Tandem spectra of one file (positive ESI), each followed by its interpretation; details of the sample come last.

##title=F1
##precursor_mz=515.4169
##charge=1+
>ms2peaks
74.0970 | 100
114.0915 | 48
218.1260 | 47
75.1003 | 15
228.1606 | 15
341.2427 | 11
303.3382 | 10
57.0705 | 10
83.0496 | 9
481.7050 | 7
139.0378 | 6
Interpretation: Small ions: 114.0915 C6H12NO+, 83.0496 C5H7O+, 74.0970 C4H12N+. Ranked ion formulas (unconfirmed): C27H55N4O5+ 0.28. Retention 320 s.

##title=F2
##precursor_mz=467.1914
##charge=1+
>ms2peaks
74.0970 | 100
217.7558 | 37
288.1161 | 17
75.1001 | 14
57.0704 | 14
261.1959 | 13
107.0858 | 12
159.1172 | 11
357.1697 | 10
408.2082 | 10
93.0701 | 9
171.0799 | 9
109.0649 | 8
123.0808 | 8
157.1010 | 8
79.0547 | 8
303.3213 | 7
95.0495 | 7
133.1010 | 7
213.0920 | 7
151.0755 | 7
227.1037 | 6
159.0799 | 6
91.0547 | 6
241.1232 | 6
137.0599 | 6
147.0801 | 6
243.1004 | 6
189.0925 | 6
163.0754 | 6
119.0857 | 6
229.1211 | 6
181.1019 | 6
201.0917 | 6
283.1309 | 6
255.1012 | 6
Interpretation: Small ions: 159.1172 C12H15+, 137.0599 C8H9O2+, 133.1010 C10H13+, 123.0808 C8H11O+, 119.0857 C9H11+, 109.0649 C7H9O+, 107.0858 C8H11+, 95.0495 C6H7O+, 93.0701 C7H9+, 91.0547 C7H7+, 79.0547 C6H7+, 74.0970 C4H12N+, 57.0704 C4H9+. Retention 303 s.

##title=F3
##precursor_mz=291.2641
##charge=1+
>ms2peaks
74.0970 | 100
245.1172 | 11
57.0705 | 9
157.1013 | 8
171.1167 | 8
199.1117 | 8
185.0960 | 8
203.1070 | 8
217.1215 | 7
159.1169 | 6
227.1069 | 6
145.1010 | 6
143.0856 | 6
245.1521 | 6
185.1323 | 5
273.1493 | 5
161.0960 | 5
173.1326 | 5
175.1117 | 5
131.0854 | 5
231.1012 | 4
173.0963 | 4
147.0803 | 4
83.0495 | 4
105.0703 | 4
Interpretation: Small ions: 74.0970 C4H12N+. Ranked ion formulas (unconfirmed): C15H35N2O3+ 0.12. Retention 302 s.

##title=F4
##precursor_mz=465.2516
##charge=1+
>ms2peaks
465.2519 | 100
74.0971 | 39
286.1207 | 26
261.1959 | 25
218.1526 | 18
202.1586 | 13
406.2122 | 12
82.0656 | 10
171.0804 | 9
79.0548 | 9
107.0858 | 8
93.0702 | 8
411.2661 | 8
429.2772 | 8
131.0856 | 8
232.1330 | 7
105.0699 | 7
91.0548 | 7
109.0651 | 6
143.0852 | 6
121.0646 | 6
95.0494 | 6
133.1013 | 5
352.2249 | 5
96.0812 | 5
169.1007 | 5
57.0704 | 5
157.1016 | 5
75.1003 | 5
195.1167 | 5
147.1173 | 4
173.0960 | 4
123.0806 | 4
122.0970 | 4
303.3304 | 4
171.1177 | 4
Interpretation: Small ions: 171.1177 C13H15+, 171.0804 C12H11O+, 157.1016 C12H13+, 147.1173 C11H15+, 133.1013 C10H13+, 131.0856 C10H11+, 123.0806 C8H11O+, 122.0970 C8H12N+, 109.0651 C7H9O+, 107.0858 C8H11+, 105.0699 C8H9+, 96.0812 C6H10N+, 95.0494 C6H7O+, 93.0702 C7H9+, 91.0548 C7H7+, 82.0656 C5H8N+, 79.0548 C6H7+, 57.0704 C4H9+. Retention 304 s.

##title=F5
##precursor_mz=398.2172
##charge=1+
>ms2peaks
74.0970 | 100 <C4H12N+>
202.1590 | 61 <C14H20N+>
57.0707 | 10 <C4H9+>
363.1427 | 5
219.8335 | 4
243.1022 | 4
Interpretation: Ion formula probably C20H32NO7+. Another ion of the same compound would help confirm this. Confidence 0.71. Retention 314 s.

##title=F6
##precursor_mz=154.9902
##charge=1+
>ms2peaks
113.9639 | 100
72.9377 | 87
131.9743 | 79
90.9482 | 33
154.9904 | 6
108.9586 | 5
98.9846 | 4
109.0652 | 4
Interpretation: Reads as inorganic or metal-containing ion. Confidence 0.80. Retention 324 s.

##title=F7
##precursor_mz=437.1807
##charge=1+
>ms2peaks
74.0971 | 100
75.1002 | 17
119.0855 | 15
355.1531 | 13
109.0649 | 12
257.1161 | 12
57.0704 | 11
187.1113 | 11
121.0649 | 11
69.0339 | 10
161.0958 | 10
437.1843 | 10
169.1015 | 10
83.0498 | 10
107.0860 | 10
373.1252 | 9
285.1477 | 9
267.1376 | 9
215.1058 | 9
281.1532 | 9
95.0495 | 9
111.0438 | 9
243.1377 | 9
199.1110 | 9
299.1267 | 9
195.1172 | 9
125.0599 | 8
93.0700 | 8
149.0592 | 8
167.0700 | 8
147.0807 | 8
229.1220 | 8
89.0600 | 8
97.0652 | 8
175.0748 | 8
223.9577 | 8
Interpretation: Ion formula C22H29O9+; adduct and structure open. A better scan would help confirm this. Retention 306 s.

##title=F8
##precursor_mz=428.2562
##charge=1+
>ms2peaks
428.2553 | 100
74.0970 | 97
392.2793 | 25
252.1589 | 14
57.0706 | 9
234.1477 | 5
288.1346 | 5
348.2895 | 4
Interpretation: Losses from the precursor: HCl to 392.2793. Small ions: 74.0970 C4H12N+. Retention 320 s.

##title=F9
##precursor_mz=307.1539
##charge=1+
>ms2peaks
173.0963 | 100 <C12H13O+>
307.1559 | 89 <precursor>
243.1375 | 88 <C16H19O2+ (CH2O2 + H2O lost)>
201.1280 | 78 <C14H17O+>
101.0423 | 78
119.0856 | 77 <C9H11+>
175.1477 | 76 <C13H19+>
187.1116 | 75 <C13H15O+>
173.1322 | 74 <C13H17+>
215.1077 | 72 <C14H15O2+ (C3H8O3 lost)>
107.0860 | 69 <C8H11+>
145.1009 | 66 <C11H13+>
93.0701 | 64 <C7H9+>
133.1014 | 63 <C10H13+>
201.0910 | 61 <C13H13O2+>
58.0659 | 60
131.0527 | 60
154.1100 | 59
261.1486 | 59 <C16H21O3+ (CH2O2 lost)>
171.1169 | 59 <C13H15+>
147.1167 | 58 <C11H15+>
289.1438 | 56 <C17H21O4+ (H2O lost)>
261.1123 | 56 <C15H17O4+ (C2H6O lost)>
159.1167 | 55 <C12H15+>
81.0705 | 55 <C6H9+>
121.1014 | 54 <C9H13+>
157.1008 | 53 <C12H13+>
159.0807 | 52 <C11H11O+>
83.0498 | 52 <C5H7O+>
131.0861 | 51 <C10H11+>
149.1323 | 48 <C11H17+>
95.0859 | 48 <C7H11+>
215.1431 | 48 <C15H19O+ (C2H4O4 lost)>
127.0996 | 46
149.0959 | 45 <C10H13O+>
143.0859 | 44 <C11H11+>
Interpretation: Likely formula C17H22O5 ([M+H]+, ion C17H23O5+). Confidence 0.77. Retention 303 s.

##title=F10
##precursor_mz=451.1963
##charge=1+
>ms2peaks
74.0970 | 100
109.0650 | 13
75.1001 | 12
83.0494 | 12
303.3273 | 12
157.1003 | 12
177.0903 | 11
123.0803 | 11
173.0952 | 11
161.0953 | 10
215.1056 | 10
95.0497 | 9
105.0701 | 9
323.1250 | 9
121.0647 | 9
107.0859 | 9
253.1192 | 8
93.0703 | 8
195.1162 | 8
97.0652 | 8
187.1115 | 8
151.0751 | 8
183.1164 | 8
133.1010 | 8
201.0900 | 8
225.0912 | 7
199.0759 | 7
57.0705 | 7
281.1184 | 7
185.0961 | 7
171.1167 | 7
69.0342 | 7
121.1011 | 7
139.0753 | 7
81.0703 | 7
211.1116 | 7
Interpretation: Ion formula probably C23H31O9+. A better scan would help confirm this. Some main peaks are unassigned, so the spectrum may be mixed. Retention 319 s.

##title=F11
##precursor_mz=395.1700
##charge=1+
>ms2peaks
74.0970 | 100
217.8814 | 32
313.1417 | 30
257.1163 | 25
173.0961 | 24 <C12H13O+>
157.1011 | 24 <C12H13+>
331.1537 | 24
359.1482 | 21
377.1591 | 21
187.1114 | 21 <C13H15O+>
271.1327 | 20 <C17H19O3+>
177.0909 | 20 <C11H13O2+>
145.1009 | 19 <C11H13+>
161.0959 | 19 <C11H13O+>
201.0907 | 19 <C13H13O2+>
107.0855 | 18 <C8H11+>
285.1476 | 18
189.0907 | 18 <C12H13O2+>
215.1060 | 18
225.1271 | 18 <C16H17O+>
83.0495 | 17 <C5H7O+>
123.0803 | 17 <C8H11O+>
135.0806 | 17 <C9H11O+>
239.1429 | 17 <C17H19O+>
171.1161 | 17
211.1114 | 17 <C15H15O+>
227.1063 | 17 <C15H15O2+>
109.0648 | 17 <C7H9O+>
289.1441 | 16 <C17H21O4+>
159.1165 | 16 <C12H15+>
159.0803 | 16 <C11H11O+>
229.1217 | 16
143.0851 | 16 <C11H11+>
203.1071 | 16 <C13H15O2+>
199.1107 | 16
239.1063 | 16
Interpretation: Likely formula C20H26O8 ([M+H]+, ion C20H27O8+). Confidence 0.89. Retention 303 s.

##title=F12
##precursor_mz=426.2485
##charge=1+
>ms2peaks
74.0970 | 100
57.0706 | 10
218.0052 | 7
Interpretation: Small ions: 74.0970 C4H12N+. Ranked ion formulas (unconfirmed): C22H36NO7+ 0.67. Retention 321 s.

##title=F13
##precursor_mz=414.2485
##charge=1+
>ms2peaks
74.0970 | 100 <C4H12N+>
204.1745 | 51 <C14H22N+>
57.0705 | 8 <C4H9+>
Interpretation: Ion formula probably C21H36NO7+. A better scan would help confirm this. Confidence 0.89. Retention 316 s.

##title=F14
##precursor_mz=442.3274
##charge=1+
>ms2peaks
74.0970 | 100 <C4H12N+>
114.0916 | 69 <C6H12NO+>
228.1594 | 21 <C12H22NO3+>
341.2436 | 13 <C18H33N2O4+>
57.0706 | 11 <C4H9+>
227.1750 | 8 <C12H23N2O2+>
245.1849 | 6
358.2685 | 4
Interpretation: Ion formula probably C23H44N3O5+. Confidence 0.63. Retention 320 s.

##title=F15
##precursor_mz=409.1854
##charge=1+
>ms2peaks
74.0970 | 100
218.1422 | 32
285.1469 | 13
157.1011 | 13 <C12H13+>
109.0650 | 13 <C7H9O+>
83.0494 | 13 <C5H7O+>
229.1223 | 13 <C15H17O2+>
171.1165 | 13 <C13H15+>
271.1323 | 12
187.1113 | 12 <C13H15O+>
173.0958 | 12 <C12H13O+>
89.0599 | 12 <C4H9O2+>
215.1064 | 12 <C14H15O2+>
57.0705 | 12 <C4H9+>
187.0754 | 11 <C12H11O2+>
149.0958 | 11 <C10H13O+>
241.1222 | 11 <C16H17O2+>
123.0805 | 11 <C8H11O+>
345.1715 | 11
225.1265 | 11
135.0800 | 11 <C9H11O+>
143.0856 | 11 <C11H11+>
105.0698 | 10 <C8H9+>
267.1372 | 10
303.3230 | 10
199.1121 | 10 <C14H15O+>
213.0906 | 10 <C14H13O2+>
239.1422 | 10
121.0651 | 10 <C8H9O+>
213.1263 | 10
195.1176 | 10 <C15H15+>
303.1228 | 10 <C17H19O5+>
159.0801 | 10 <C11H11O+>
175.1121 | 9 <C12H15O+>
255.1383 | 9 <C17H19O2+>
317.1389 | 9 <C18H21O5+ (C3H8O3 lost)>
Interpretation: Ion formula probably C21H29O8+. A better scan would help confirm this. Confidence 0.82. Retention 317 s.

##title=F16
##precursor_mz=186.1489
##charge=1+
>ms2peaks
186.1491 | 100 <precursor>
95.0860 | 86 <C7H11+ (C3H9NO2 lost)>
71.0498 | 75 <C4H7O+>
109.1015 | 63 <C8H13+ (C2H7NO2 lost)>
137.0961 | 56 <C9H13O+ (CH7NO lost)>
67.0549 | 46 <C5H7+>
119.0858 | 45 <C9H11+ (CH9NO2 lost)>
93.0701 | 28 <C7H9+ (C3H11NO2 lost)>
91.0547 | 25 <C7H7+ (C3H13NO2 lost)>
55.9351 | 25
134.0964 | 23 <C9H12N+ (CH8O2 lost)>
154.1225 | 19 <C9H16NO+ (CH4O lost)>
136.1119 | 17 <C9H14N+ (CH6O2 lost)>
105.9348 | 14
69.0705 | 14 <C5H9+>
128.9505 | 13
163.9396 | 11
181.9514 | 11
81.0704 | 10 <C6H9+>
124.1124 | 10 <C8H14N+ (C2H6O2 lost)>
90.9480 | 9
69.0340 | 9 <C4H5O+>
88.0763 | 9 <C4H10NO+ (C6H10O lost)>
118.9431 | 8
113.9641 | 8
146.9604 | 7
70.0656 | 7 <C4H8N+>
140.9519 | 7
55.0548 | 7 <C4H7+>
57.0708 | 7 <C4H9+>
135.9458 | 7
108.0812 | 7 <C7H10N+ (C3H10O2 lost)>
123.9452 | 6
55.9397 | 6
126.9714 | 6
54.0778 | 5
Interpretation: Likely formula C10H19NO2 ([M+H]+, ion C10H20NO2+). Confidence 0.89. Retention 302 s.

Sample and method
Source given for the study: environmental samples
Acquired on: Q Exactive
Method: LC-MS/MS positive mode, Q Exactive
Material: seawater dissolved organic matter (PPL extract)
Setting: shipboard incubation experiment
Data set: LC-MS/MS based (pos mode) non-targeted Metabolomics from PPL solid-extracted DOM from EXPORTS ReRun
